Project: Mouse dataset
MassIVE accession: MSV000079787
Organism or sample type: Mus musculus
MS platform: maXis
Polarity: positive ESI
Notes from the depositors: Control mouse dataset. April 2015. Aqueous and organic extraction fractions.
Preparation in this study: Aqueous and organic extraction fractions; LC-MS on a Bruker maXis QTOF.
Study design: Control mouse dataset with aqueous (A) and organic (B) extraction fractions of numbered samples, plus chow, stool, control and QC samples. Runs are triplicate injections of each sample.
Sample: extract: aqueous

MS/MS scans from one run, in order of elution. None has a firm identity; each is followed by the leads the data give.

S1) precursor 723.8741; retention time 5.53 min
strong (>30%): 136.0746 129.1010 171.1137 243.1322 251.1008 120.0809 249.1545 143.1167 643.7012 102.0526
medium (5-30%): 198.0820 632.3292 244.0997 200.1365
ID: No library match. No formula scored well.

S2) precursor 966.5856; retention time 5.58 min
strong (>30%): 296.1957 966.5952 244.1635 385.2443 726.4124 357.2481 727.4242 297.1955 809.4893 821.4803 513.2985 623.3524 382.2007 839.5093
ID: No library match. No formula scored well.

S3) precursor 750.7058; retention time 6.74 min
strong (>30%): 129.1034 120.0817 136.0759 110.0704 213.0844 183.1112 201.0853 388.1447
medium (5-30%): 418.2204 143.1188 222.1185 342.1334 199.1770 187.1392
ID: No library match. No formula scored well. Low-mass fragments fit 136.0759 C8H10NO+. Often a marker: 136.0759 (tyrosine immonium); isomers are possible.

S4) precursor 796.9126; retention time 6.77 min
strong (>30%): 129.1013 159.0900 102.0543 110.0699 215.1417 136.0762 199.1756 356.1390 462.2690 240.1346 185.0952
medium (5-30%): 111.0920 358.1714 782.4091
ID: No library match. No formula scored well. Low-mass fragments fit 136.0762 C8H10NO+, 111.0920 C6H11N2+, 102.0543 C4H8NO2+. Often a marker: 136.0762 (tyrosine immonium); isomers are possible.

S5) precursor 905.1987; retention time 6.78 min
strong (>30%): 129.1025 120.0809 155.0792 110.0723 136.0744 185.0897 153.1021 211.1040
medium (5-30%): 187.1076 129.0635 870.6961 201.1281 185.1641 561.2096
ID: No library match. No formula scored well. Low-mass fragments fit 153.1021 C8H13N2O+.

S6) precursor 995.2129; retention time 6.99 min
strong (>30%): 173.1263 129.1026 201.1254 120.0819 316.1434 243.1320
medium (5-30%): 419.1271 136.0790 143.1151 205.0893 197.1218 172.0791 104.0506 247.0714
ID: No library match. No formula scored well.

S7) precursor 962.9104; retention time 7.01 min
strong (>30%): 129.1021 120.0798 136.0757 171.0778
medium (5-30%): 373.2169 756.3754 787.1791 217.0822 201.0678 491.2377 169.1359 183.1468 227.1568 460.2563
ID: Ion formula probably C61H120NO6+. Some main peaks are unassigned, so the spectrum may be mixed.

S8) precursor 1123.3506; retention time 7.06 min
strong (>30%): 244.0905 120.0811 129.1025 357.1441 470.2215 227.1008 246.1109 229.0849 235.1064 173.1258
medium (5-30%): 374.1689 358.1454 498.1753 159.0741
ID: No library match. No formula scored well.

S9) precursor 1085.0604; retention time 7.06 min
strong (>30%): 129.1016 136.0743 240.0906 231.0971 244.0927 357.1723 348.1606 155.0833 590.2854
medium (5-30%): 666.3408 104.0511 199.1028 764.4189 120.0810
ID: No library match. No formula scored well.

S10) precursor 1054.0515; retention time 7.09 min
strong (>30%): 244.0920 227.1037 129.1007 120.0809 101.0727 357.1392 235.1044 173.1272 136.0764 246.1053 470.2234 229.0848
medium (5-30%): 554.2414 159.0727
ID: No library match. No formula scored well.

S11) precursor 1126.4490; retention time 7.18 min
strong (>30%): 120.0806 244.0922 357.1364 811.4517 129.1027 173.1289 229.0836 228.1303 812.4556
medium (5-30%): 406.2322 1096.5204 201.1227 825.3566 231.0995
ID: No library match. No formula scored well.

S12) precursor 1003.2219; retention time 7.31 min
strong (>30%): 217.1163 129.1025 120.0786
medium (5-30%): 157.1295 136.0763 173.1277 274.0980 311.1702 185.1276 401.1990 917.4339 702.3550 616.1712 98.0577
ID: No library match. No formula scored well.

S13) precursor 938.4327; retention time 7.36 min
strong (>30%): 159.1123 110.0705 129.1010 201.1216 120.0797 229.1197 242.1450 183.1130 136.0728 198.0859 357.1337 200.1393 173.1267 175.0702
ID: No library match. No formula scored well.

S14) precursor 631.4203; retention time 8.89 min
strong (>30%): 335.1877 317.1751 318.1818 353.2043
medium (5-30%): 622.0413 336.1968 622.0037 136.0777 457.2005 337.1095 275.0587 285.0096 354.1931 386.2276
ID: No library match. No formula scored well.

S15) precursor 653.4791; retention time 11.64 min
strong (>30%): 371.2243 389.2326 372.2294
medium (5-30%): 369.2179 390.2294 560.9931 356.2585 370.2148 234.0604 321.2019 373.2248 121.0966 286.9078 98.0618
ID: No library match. No formula scored well.

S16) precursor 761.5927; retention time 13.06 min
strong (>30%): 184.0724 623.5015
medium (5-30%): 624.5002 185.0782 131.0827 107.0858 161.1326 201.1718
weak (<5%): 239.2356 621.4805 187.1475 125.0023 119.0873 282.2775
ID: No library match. No formula scored well. Low-mass fragments fit 161.1326 C12H17+, 107.0858 C8H11+.

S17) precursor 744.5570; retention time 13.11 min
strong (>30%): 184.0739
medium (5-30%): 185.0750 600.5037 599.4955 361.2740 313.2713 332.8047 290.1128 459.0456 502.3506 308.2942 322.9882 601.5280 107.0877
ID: Ion formula probably C41H79NO8P+.
Fragment ions: m/z 601.5280 C36H74O4P+; m/z 600.5037 C35H71NO4P+; m/z 502.3506 C23H53NO8P+; m/z 313.2713 C19H37O3+; m/z 308.2942 C20H38NO+; m/z 290.1128 C12H21NO5P+; m/z 184.0739 C12H10NO+
